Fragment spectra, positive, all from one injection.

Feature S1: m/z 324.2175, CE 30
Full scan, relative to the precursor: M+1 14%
strong (>30%): 149.023 [C8H5O3+]
medium (5-30%): 111.850 131.848 205.085 209.023 236.748 261.267
weak (<5%): 136.902
Annotation?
C18H30NO4+; most likely C18H26O4 as [M+NH4]+. No structure assigned. (p = 0.70). Elutes at 9.7 min.

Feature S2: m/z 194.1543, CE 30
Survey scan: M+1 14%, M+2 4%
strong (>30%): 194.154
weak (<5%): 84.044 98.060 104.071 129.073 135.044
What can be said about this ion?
Ion formula probably C12H20NO+. The call may need more than this one scan. Elutes at 9.7 min.

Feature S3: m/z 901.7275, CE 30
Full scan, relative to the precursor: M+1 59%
strong (>30%): 901.726 [C57H98NaO6+ (precursor)]
medium (5-30%): 621.486 [C39H66NaO4+]
weak (<5%): 79.054 [C6H7+] 81.070 [C6H9+] 83.086 [C6H11+] 91.054 [C7H7+] 93.070 [C7H9+] 95.086 [C7H11+] 97.101 [C7H13+] 107.086 [C8H11+] 109.101 [C8H13+] 121.101 123.117 [C9H15+] 135.117 [C10H15+] 597.488 599.503 601.518 619.471 623.502 [C39H68NaO4+]
Best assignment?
Ion formula probably C57H98NaO6+. Elutes at 9.7 min.

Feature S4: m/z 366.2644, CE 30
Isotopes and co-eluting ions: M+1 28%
strong (>30%): 88.112 [C5H14N+]
weak (<5%): 88.076 304.215
Identity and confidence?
Ion formula probably C21H36NO4+. (p = 0.68). Elutes at 9.7 min.

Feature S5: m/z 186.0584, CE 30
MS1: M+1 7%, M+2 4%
strong (>30%): 186.058 [C8H12NO2S+ (precursor)]
medium (5-30%): 106.065 [C7H8N+]
weak (<5%): 93.057 [C6H7N+•] 168.048 [C8H10NOS+]
Best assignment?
Ion formula probably C8H12NO2S+. The call may need more than this one scan. (p = 0.81). Elutes at 9.7 min.

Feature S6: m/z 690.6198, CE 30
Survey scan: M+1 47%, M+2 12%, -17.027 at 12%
strong (>30%): 95.086 [C7H11+] 109.101 [C8H13+] 229.195 [C17H25+] 395.368 [C29H47+]
medium (5-30%): 81.070 [C6H9+] 83.086 [C6H11+] 97.101 [C7H13+] 107.086 [C8H11+] 119.086 [C9H11+] 121.101 123.117 [C9H15+] 133.101 [C10H13+] 135.117 [C10H15+] 137.132 [C10H17+] 147.117 [C11H15+] 149.133 [C11H17+] 161.133 [C12H17+] 163.148 [C12H19+] 173.133 [C13H17+] 175.149 [C13H19+] 177.164 [C13H21+] 187.149 [C14H19+] 189.164 [C14H21+] 201.165 [C15H21+] 203.180 [C15H23+] 215.180 [C16H23+] 217.195 [C16H25+] 231.210 [C17H27+] 243.211 [C18H27+] 269.228 [C20H29+] 271.242 [C20H31+] 297.257 299.274 [C22H35+] 311.273 [C23H35+] 313.289 [C23H37+] 325.287
Which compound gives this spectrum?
C47H80NO2+; most likely C47H76O2 as [M+NH4]+. No structure assigned. (p = 0.92). Elutes at 9.8 min.
Ranked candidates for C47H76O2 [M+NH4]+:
  C=C(CCC(C)C1CCC2C3=CCC4C(C)C(OC(=O)CCCCCCCC=CCC=CCC=CCC)CCC4(C)C3CCC21C)C(C)C (in silico), p=0.06
  CC=C(CCC(C)C1CCC2C3CC=C4CC(OC(=O)CCCCCCCC=CCC=CCC=CCC)CCC4(C)C3CCC12C)C(C)C (in silico), p=0.04
  none of these, p=0.90

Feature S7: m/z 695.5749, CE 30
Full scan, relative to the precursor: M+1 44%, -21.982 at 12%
strong (>30%): 695.575 [C47H76NaO2+ (precursor)]
medium (5-30%): 301.214 [C18H30NaO2+]
weak (<5%): 173.884 173.903 213.907 213.933
Identity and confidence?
[M+Na]+ of C47H76O2; probably SE 29:2/18:3, CCC=CCC=CCC=CCCCCCCCC(=O)OC1CCC2(C)C(=CCC3C2CCC2(C)C(C(C)C=CC(CC)C(C)C)CCC32)C1 or a near isomer. A better scan would help confirm this. (p = 0.81). Elutes at 9.8 min.
Ranked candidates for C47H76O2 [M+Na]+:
  SE 29:2/18:3, CCC=CCC=CCC=CCCCCCCCC(=O)OC1CCC2(C)C(=CCC3C2CCC2(C)C(C(C)C=CC(CC)C(C)C)CCC32)C1, p=0.30
  none of these, p=0.70

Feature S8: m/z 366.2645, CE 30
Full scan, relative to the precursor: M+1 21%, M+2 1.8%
strong (>30%): 88.112 [C5H14N+]
weak (<5%): 88.076 [C4H10NO+] 218.117
Annotation?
Ion formula probably C21H36NO4+. (p = 0.74). Elutes at 9.8 min.

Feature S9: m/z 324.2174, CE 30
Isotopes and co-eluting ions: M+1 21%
strong (>30%): 149.023 [C8H5O3+]
medium (5-30%): 76.052 205.085 216.802
Annotation?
[M+NH4]+ of C18H26O4; probably Dipentyl phthalate, CCCCCOC(=O)c1ccccc1C(=O)OCCCCC or a near isomer. (p = 0.80). Elutes at 9.7 min.

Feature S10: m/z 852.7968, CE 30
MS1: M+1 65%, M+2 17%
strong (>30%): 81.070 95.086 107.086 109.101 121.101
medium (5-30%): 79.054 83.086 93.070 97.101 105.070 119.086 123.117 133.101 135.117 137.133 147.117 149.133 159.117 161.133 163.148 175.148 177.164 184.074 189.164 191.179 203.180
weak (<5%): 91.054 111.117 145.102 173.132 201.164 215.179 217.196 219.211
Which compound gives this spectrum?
Fragments with one fitting formula: 163.148 C12H19+, 161.133 C12H17+, 159.117 C12H15+, 149.133 C11H17+, 147.117 C11H15+, 137.133 C10H17+, 135.117 C10H15+, 133.101 C10H13+, 123.117 C9H15+, 119.086 C9H11+, 109.101 C8H13+, 107.086 C8H11+, 105.070 C8H9+, 97.101 C7H13+, 95.086 C7H11+, 93.070 C7H9+, 83.086 C6H11+, 81.070 C6H9+, 79.054 C6H7+. Elutes at 9.8 min.

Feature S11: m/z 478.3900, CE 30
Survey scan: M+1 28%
strong (>30%): 88.112 [C5H14N+]
weak (<5%): 217.067
What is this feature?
Ion formula probably C29H52NO4+. (p = 0.81). Elutes at 9.8 min.

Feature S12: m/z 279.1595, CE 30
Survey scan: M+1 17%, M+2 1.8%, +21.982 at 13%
strong (>30%): 149.024 [C8H5O3+]
weak (<5%): 205.086
Which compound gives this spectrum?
[M+H]+ of C16H22O4; a weak lead is Dibutyl phthalate, CCCCOC(=O)c1ccccc1C(=O)OCCCC or something close to it. (p = 0.63). Elutes at 9.7 min.
Ranked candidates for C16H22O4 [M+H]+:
  Dibutyl phthalate, CCCCOC(=O)c1ccccc1C(=O)OCCCC, p=0.48
  Diisobutyl phthalate, CC(C)COC(=O)c1ccccc1C(=O)OCC(C)C, p=0.07
  Octyl hydrogen phthalate, CCCCCCCCOC(=O)c1ccccc1C(=O)O, p=0.06
  none of these, p=0.39

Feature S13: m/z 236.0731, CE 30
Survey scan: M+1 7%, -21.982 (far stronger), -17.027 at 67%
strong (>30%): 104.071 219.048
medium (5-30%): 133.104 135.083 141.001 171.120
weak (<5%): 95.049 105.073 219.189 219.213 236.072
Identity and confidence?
Precursor loses NH3 to 219.048. Fragments with one fitting formula: 104.071 C4H10NO2+. Elutes at 9.7 min.

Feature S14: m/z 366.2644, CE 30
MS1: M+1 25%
strong (>30%): 88.112 [C5H14N+]
weak (<5%): 214.856
What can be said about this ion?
Ion formula probably C21H36NO4+. (p = 0.74). Elutes at 9.7 min.

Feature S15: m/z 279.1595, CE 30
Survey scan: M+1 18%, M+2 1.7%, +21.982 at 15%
strong (>30%): 149.024 [C8H5O3+]
weak (<5%): 205.086
Which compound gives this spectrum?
[M+H]+ of C16H22O4; a weak lead is Dibutyl phthalate, CCCCOC(=O)c1ccccc1C(=O)OCCCC or something close to it. (p = 0.61). Elutes at 9.7 min.
Ranked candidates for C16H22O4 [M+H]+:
  Dibutyl phthalate, CCCCOC(=O)c1ccccc1C(=O)OCCCC, p=0.48
  Diisobutyl phthalate, CC(C)COC(=O)c1ccccc1C(=O)OCC(C)C, p=0.06
  Octyl hydrogen phthalate, CCCCCCCCOC(=O)c1ccccc1C(=O)O, p=0.05
  Butyl isobutyl phthalate, CCCCOC(=O)c1ccccc1C(=O)OCC(C)C, p=0.03
  none of these, p=0.38

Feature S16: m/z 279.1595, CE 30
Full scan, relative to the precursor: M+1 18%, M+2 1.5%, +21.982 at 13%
strong (>30%): 149.023 [C8H5O3+]
weak (<5%): 205.086
What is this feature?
[M+H]+ of C16H22O4; a weak lead is Dibutyl phthalate, CCCCOC(=O)c1ccccc1C(=O)OCCCC or something close to it. Class: Benzene and substituted derivatives. (p = 0.61). Elutes at 9.8 min.
Ranked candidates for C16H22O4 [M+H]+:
  Dibutyl phthalate, CCCCOC(=O)c1ccccc1C(=O)OCCCC, p=0.48
  Diisobutyl phthalate, CC(C)COC(=O)c1ccccc1C(=O)OCC(C)C, p=0.06
  Octyl hydrogen phthalate, CCCCCCCCOC(=O)c1ccccc1C(=O)O, p=0.05
  none of these, p=0.41

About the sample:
Organism or sample type: Arabidopsis thaliana
Acquired on: Thermo Q Exactive HF hybrid Orbitrap
Material: plant tissue
Method: lipidomics, CSH C18, positive mode
Study: Arabidopsis Nit1 knockout metabolomics
